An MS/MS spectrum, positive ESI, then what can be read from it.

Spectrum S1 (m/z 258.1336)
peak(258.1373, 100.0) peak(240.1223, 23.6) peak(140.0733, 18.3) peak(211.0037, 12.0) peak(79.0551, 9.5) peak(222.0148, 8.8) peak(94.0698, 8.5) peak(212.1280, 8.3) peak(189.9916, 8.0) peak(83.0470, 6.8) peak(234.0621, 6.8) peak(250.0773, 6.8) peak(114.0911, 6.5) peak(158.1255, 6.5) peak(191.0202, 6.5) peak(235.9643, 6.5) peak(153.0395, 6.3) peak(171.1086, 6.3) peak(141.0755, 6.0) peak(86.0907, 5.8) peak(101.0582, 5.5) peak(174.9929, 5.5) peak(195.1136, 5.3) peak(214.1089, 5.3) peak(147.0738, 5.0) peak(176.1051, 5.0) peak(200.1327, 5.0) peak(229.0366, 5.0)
Mass differences fit H2O to 240.1223, CH2O2 to 212.1280. RT = 31 s

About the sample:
Species: Homo sapiens
Instrument: maXis
Preparation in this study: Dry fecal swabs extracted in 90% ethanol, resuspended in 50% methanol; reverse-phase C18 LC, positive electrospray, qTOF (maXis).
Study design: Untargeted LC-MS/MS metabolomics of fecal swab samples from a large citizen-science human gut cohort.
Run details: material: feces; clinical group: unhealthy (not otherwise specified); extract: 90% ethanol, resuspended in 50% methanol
Project: AmericanGut3K dataset
Tags: Fecal
MassIVE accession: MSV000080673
